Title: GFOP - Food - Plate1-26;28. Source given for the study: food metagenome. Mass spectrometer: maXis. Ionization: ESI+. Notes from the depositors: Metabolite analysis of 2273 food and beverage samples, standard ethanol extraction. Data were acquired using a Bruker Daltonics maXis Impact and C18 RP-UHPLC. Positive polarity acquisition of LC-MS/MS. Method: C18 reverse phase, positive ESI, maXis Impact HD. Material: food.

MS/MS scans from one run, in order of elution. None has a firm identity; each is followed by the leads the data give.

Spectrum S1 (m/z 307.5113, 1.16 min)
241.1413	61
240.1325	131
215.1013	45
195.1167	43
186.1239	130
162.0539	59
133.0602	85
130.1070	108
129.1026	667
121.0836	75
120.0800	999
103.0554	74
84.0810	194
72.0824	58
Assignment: Small ions: 84.0810 C5H10N+. No formula scored well. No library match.

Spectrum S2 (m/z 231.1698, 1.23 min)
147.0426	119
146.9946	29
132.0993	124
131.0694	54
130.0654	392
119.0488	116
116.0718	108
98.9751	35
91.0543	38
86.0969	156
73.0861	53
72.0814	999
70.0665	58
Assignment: Ion C11H23N2O3+, likely [M+H]+ of C11H22N2O3; structure open. Class: Carboxylic acids and derivatives. This scan alone may not settle the call. Estimated probability 0.86.
Fragment ions: 72.0814: C4H10N+ | 86.0969: C5H12N+ | 119.0488: C8H7O+
Structure candidates for C11H22N2O3 [M+H]+, most likely first: Valylleucine, CC(C)CC(NC(=O)C(N)C(C)C)C(=O)O, p=0.11 | ValylIsoleucine, CCC(C)C(NC(=O)C(N)C(C)C)C(=O)O, p=0.03 | not listed, p=0.86

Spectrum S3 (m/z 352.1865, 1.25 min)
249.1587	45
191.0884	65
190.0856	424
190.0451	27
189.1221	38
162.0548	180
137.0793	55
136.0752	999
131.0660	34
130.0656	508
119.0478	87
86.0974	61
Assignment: Ion C17H26N3O5+, likely [M+H]+ of C17H25N3O5; structure open. Estimated probability 0.75.
Fragment ions: 86.0974: C5H12N+ | 130.0656: C9H8N+ | 136.0752: C8H10NO+ | 162.0548: C9H8NO2+ | 190.0856: C11H12NO2+ | 249.1587: C14H21N2O2+
Structure candidates for C17H25N3O5 [M+H]+, most likely first: Tyr-Gly-Ile, CCC(C)C(NC(=O)CNC(=O)C(N)Cc1ccc(O)cc1)C(=O)O, p=0.13 | Tyr-Leu-Gly, CC(C)CC(NC(=O)C(N)Cc1ccc(O)cc1)C(=O)NCC(=O)O, p=0.08 | Tyr-Ala-Val, CC(NC(=O)C(N)Cc1ccc(O)cc1)C(=O)NC(C(=O)O)C(C)C, p=0.07 | Tyr-Ile-Gly, CCC(C)C(NC(=O)C(N)Cc1ccc(O)cc1)C(=O)NCC(=O)O, p=0.07 | Tyr-Gly-Leu, CC(C)CC(NC(=O)CNC(=O)C(N)Cc1ccc(O)cc1)C(=O)O, p=0.03 | not listed, p=0.62

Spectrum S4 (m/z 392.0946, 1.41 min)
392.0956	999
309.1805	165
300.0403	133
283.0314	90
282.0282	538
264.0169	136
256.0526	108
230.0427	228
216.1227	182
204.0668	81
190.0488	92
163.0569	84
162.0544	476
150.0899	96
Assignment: Ion formula C16H19NNaO9+; adduct and structure open. Another ion of the same compound would help confirm this.

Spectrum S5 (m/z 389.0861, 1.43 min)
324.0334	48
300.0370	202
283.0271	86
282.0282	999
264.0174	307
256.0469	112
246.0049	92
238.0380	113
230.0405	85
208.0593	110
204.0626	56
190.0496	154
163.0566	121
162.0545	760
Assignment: Formula candidates: C17H17ClF3N2O3+, score 0.17. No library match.

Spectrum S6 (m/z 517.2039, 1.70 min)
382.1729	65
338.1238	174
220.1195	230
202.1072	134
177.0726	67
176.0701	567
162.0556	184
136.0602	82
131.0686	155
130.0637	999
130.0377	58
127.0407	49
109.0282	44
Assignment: Ion formula C22H33N2O12+; adduct and structure open. Estimated probability 0.99.
Fragment ions: 109.0282: C6H5O2+ | 136.0602: C4H10NO4+ | 162.0556: C9H8NO2+ | 176.0701: C10H10NO2+ | 202.1072: C9H16NO4+ | 220.1195: C12H16N2O2+• | 338.1238: C16H20NO7+

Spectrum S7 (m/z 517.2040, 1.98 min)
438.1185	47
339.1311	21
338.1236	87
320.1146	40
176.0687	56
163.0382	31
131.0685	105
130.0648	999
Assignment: Tentatively O=C(Cc1c[nH]c2ccccc12)OC1C(O)C(O)C(O)C(OC2OC(CO)C(O)C(O)C2O)C1O or a related isomer (C22H29NO12, [M+NH4]+). Class: Indoles and derivatives. Estimated probability 0.51.
Fragment ions: 130.0648: C9H8N+ | 338.1236: C16H20NO7+
Structure candidates for C22H29NO12 [M+NH4]+, most likely first: O=C(Cc1c[nH]c2ccccc12)OC1C(O)C(O)C(O)C(OC2OC(CO)C(O)C(O)C2O)C1O, p=0.18 | O=C(Cc1c[nH]c2ccccc12)OC1C(O)C(O)C(OC2OC(CO)C(O)C(O)C2O)C(O)C1O, p=0.09 | O=C(Cc1c[nH]c2ccccc12)OC1C(O)C(O)C(O)C(O)C1OC1OC(CO)C(O)C(O)C1O, p=0.03 | not listed, p=0.70

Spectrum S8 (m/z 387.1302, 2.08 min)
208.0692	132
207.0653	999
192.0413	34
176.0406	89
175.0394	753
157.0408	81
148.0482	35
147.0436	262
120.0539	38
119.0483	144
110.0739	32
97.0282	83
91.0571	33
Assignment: [M+H]+ of C17H22O10; probably Sinapoylhexoside, COc1cc(C=CC(=O)OC2OC(CO)C(O)C(O)C2O)cc(OC)c1O or a near isomer. Class: Cinnamic acids and derivatives. Estimated probability 0.77.
Fragment ions: 97.0282: C5H5O2+ | 119.0483: C8H7O+ | 147.0436: C9H7O2+ | 175.0394: C10H7O3+ | 207.0653: C11H11O4+
Structure candidates for C17H22O10 [M+H]+, most likely first: COc1cc(C=CC(=O)OCC2OC(O)C(O)C(O)C2O)cc(OC)c1O, p=0.11 | Sinapoylhexoside, COc1cc(C=CC(=O)OC2OC(CO)C(O)C(O)C2O)cc(OC)c1O, p=0.10 | not listed, p=0.79

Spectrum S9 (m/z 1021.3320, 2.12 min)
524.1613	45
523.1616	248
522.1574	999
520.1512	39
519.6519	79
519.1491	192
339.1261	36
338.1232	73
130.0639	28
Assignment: Best ion formula, uncertain: C44H58N2NaO24+. Another ion of the same compound would help confirm this. Some main peaks are unassigned, so the spectrum may be mixed.

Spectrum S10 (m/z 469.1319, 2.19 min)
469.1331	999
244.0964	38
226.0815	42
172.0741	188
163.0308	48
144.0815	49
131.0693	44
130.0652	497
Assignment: Small ions: 144.0815 C10H10N+, 130.0652 C9H8N+. No formula scored well. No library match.

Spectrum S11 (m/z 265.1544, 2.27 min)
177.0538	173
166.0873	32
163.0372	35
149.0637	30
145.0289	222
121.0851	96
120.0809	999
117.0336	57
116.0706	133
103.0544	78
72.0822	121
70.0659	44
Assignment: Ion C14H21N2O3+, likely [M+H]+ of C14H20N2O3; structure open. Estimated probability 0.79.
Fragment ions: 70.0659: C4H8N+ | 103.0544: C8H7+ | 116.0706: C5H10NO2+ | 117.0336: C8H5O+ | 120.0809: C8H10N+ | 145.0289: C9H5O2+ | 177.0538: C10H9O3+ loss of C4H12N2
Structure candidates for C14H20N2O3 [M+H]+, most likely first: Valylphenylalanine, CC(C)C(N)C(=O)NC(Cc1ccccc1)C(=O)O, p=0.28 | Feruloylputrescine, COc1cc(C=CC(=O)NCCCCN)ccc1O, p=0.11 | not listed, p=0.61

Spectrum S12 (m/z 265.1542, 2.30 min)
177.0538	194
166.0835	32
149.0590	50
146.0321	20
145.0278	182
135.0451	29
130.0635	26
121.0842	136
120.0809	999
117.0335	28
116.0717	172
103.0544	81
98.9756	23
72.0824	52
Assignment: Ion C14H21N2O3+, likely [M+H]+ of C14H20N2O3; structure open. Estimated probability 0.78.
Fragment ions: 103.0544: C8H7+ | 120.0809: C8H10N+ | 145.0278: C9H5O2+ | 149.0590: C9H9O2+ | 177.0538: C10H9O3+ loss of C4H12N2
Structure candidates for C14H20N2O3 [M+H]+, most likely first: Valylphenylalanine, CC(C)C(N)C(=O)NC(Cc1ccccc1)C(=O)O, p=0.28 | Feruloylputrescine, COc1cc(C=CC(=O)NCCCCN)ccc1O, p=0.11 | not listed, p=0.61

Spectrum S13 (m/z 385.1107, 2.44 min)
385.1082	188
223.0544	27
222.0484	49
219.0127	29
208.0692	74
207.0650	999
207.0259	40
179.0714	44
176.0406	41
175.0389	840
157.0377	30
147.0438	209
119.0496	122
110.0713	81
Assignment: Ion C17H21O10+, likely [M+H]+ of C17H20O10; structure open. Class: Cinnamic acids and derivatives. Estimated probability 0.84.
Fragment ions: 119.0496: C8H7O+ | 147.0438: C9H7O2+ | 175.0389: C10H7O3+ | 207.0650: C11H11O4+ | 385.1082: C17H21O10+ precursor
Structure candidates for C17H20O10 [M+H]+, most likely first: 6-O-sinapoyl-glucono-1,5-lactone, COc1cc(C=CC(=O)OCC2OC(=O)C(O)C(O)C2O)cc(OC)c1O, p=0.15 | not listed, p=0.85

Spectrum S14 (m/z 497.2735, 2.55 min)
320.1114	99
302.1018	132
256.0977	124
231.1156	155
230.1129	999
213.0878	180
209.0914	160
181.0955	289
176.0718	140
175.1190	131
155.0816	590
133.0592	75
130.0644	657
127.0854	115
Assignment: Ion C22H37N6O7+, likely [M+H]+ of C22H36N6O7; structure open. Class: Polypeptides. Estimated probability 0.78.
Fragment ions: 130.0644: C9H8N+ | 155.0816: C7H11N2O2+ | 175.1190: C6H15N4O2+ | 209.0914: C10H13N2O3+ | 230.1129: C9H16N3O4+ | 256.0977: C15H14NO3+ | 320.1114: C16H18NO6+
Structure candidates for C22H36N6O7 [M+H]+, most likely first: CCC(C)C(NC(=O)C1CCCN1C(=O)CN)C(=O)N1CCCC1C(=O)NC(CC(N)=O)C(=O)O, p=0.13 | CC(C)CC(NC(=O)C1CCCN1C(=O)CN)C(=O)N1CCCC1C(=O)NC(CC(N)=O)C(=O)O (in silico), p=0.09 | not listed, p=0.78

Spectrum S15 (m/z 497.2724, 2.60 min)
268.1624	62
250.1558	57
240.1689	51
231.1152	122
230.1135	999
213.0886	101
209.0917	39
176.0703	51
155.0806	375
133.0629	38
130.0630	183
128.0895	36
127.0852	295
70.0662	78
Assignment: Tentatively CCC(C)C(NC(=O)C1CCCN1C(=O)CN)C(=O)N1CCCC1C(=O)NC(CC(N)=O)C(=O)O or a related isomer (C22H36N6O7, [M+H]+). Class: Polypeptides. Estimated probability 0.52.
Fragment ions: 70.0662: C4H8N+ | 155.0806: C7H11N2O2+ | 176.0703: C10H10NO2+ | 213.0886: C10H9N6+ | 230.1135: C9H16N3O4+ | 250.1558: C13H20N3O2+
Structure candidates for C22H36N6O7 [M+H]+, most likely first: CCC(C)C(NC(=O)C1CCCN1C(=O)CN)C(=O)N1CCCC1C(=O)NC(CC(N)=O)C(=O)O, p=0.30 | CC(C)CC(NC(=O)C1CCCN1C(=O)CN)C(=O)N1CCCC1C(=O)NC(CC(N)=O)C(=O)O (in silico), p=0.10 | not listed, p=0.60

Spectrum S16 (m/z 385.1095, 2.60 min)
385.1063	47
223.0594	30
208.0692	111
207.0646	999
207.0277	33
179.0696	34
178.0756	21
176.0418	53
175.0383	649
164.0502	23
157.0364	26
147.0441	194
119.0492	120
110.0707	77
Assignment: Ion C17H21O10+, likely [M+H]+ of C17H20O10; structure open. Class: Cinnamic acids and derivatives. Estimated probability 0.84.
Fragment ions: 119.0492: C8H7O+ | 147.0441: C9H7O2+ | 175.0383: C10H7O3+ | 207.0646: C11H11O4+
Structure candidates for C17H20O10 [M+H]+, most likely first: 6-O-sinapoyl-glucono-1,5-lactone, COc1cc(C=CC(=O)OCC2OC(=O)C(O)C(O)C2O)cc(OC)c1O, p=0.15 | not listed, p=0.85

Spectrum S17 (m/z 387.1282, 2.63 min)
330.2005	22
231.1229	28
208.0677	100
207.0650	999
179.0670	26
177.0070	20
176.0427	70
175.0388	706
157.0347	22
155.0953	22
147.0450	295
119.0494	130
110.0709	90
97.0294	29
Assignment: [M+H]+ of C17H22O10; probably Sinapoylhexoside, COc1cc(C=CC(=O)OC2OC(CO)C(O)C(O)C2O)cc(OC)c1O or a near isomer. Class: Cinnamic acids and derivatives. Estimated probability 0.77.
Fragment ions: 119.0494: C8H7O+ | 147.0450: C9H7O2+ | 175.0388: C10H7O3+ | 207.0650: C11H11O4+
Structure candidates for C17H22O10 [M+H]+, most likely first: COc1cc(C=CC(=O)OCC2OC(O)C(O)C(O)C2O)cc(OC)c1O, p=0.11 | Sinapoylhexoside, COc1cc(C=CC(=O)OC2OC(CO)C(O)C(O)C2O)cc(OC)c1O, p=0.10 | not listed, p=0.79

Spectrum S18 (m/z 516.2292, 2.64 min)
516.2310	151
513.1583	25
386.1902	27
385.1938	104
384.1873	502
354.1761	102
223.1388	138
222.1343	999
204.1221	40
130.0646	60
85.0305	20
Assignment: Tentatively CC(CCNc1ncnc2c1ncn2C1OC(CO)C(O)C1O)COC1OC(CO)C(O)C(O)C1O or a related isomer (C21H33N5O10, [M+H]+). Estimated probability 0.60.
Fragment ions: 130.0646: C9H8N+ | 384.1873: C16H26N5O6+ | 516.2310: C21H34N5O10+ precursor
Structure candidates for C21H33N5O10 [M+H]+, most likely first: CC(CCNc1ncnc2c1ncn2C1OC(CO)C(O)C1O)COC1OC(CO)C(O)C(O)C1O, p=0.60 | not listed, p=0.40

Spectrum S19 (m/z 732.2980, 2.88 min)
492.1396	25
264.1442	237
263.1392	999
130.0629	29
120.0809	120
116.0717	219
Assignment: Small ions: 120.0809 C8H10N+. Formula candidates: C38H47NNaO12+, score 0.12. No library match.

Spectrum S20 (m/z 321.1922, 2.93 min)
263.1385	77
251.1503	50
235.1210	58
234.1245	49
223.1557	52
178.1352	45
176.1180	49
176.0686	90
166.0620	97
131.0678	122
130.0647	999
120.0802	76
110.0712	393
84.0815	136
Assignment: Small ions: 130.0647 C9H8N+, 120.0802 C8H10N+, 84.0815 C5H10N+. Formula candidates: C16H25N4O3+, score 0.28. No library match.

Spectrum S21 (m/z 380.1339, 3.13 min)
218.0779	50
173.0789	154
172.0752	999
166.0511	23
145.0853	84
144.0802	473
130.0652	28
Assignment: Ion C18H22NO8+, likely [M+H]+ of C18H21NO8; structure open. Estimated probability 0.79.
Fragment ions: 144.0802: C10H10N+ | 172.0752: C11H10NO+

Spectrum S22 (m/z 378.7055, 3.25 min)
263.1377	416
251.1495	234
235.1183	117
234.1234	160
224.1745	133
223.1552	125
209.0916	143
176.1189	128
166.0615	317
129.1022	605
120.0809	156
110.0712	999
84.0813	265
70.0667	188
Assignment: Small ions: 120.0809 C8H10N+, 84.0813 C5H10N+. No formula scored well. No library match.

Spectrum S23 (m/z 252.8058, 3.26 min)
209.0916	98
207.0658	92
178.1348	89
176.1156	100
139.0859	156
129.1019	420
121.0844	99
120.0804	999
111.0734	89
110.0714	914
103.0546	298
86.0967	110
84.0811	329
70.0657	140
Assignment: No formula scored well. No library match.

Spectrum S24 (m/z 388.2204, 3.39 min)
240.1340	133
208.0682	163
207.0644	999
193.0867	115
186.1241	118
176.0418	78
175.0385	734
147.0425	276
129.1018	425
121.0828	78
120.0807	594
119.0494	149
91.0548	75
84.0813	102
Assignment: Small ions: 120.0807 C8H10N+, 91.0548 C7H7+, 84.0813 C5H10N+. No formula scored well. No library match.

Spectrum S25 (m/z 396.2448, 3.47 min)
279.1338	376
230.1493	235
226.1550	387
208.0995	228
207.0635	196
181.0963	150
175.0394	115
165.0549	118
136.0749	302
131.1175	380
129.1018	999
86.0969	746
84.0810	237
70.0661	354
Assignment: Small ions: 86.0969 C5H12N+, 84.0810 C5H10N+, 70.0661 C4H8N+. No formula scored well. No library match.

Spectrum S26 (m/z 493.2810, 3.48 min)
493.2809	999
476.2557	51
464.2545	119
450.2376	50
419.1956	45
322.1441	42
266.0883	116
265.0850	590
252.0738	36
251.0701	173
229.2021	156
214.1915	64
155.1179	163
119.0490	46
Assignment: Tentatively O=C1C2c3cc(ccc3OC2c2ccc(O)cc2)C2CC(O)=NCCCN1CCCCNCCCN2 or a related isomer (C28H36N4O4, [M+H]+). Estimated probability 0.51.
Fragment ions: 119.0490: C8H7O+ | 155.1179: C8H15N2O+ | 214.1915: C11H24N3O+ | 229.2021: C11H25N4O+ | 251.0701: C16H11O3+ | 265.0850: C17H13O3+ | 322.1441: C20H20NO3+ | 419.1956: C25H27N2O4+ loss of C3H10N2 | 450.2376: C26H32N3O4+ loss of C2H5N | 464.2545: C27H34N3O4+ loss of CH3N | 476.2557: C28H34N3O4+ loss of NH3 | 493.2809: C28H37N4O4+ precursor
Structure candidates for C28H36N4O4 [M+H]+, most likely first: O=C1C2c3cc(ccc3OC2c2ccc(O)cc2)C2CC(O)=NCCCN1CCCCNCCCN2, p=0.35 | O=C1CC2NCCCNCCCCN(CCCN1)C(=O)C=Cc1ccc(O)c(c1)Oc1ccc2cc1, p=0.12 | O=C1CC2NCCCNCCCCN(CCCN1)C(=O)C1c3c(cccc32)OC1c1ccc(O)cc1, p=0.11 | O=C1CC2NCCCCNCCCN(CCCN1)C(=O)C1c3cc2ccc3OC1c1ccc(O)cc1, p=0.06 | not listed, p=0.36

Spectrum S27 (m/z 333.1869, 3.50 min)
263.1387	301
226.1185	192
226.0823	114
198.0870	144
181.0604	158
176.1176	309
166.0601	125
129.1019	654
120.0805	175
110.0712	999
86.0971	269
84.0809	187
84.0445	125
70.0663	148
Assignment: Small ions: 120.0805 C8H10N+, 86.0971 C5H12N+, 84.0809 C5H10N+, 84.0445 C4H6NO+. No formula scored well. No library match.

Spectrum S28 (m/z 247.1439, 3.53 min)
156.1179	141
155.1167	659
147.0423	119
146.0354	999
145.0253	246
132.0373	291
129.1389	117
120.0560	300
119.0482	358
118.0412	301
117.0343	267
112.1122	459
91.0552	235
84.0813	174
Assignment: Formula candidates: C14H19N2O2+, score 0.75. Assuming C14H19N2O2+: peaks explained: 155.1167 C8H15N2O+, 119.0482 C8H7O+, 117.0343 C8H5O+, 112.1122 C7H14N+, 91.0552 C7H7+, 84.0813 C5H10N+. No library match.

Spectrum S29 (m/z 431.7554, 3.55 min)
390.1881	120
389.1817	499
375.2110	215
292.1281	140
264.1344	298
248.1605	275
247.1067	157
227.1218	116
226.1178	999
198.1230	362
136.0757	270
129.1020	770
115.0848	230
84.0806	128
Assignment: Small ions: 84.0806 C5H10N+. No formula scored well. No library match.
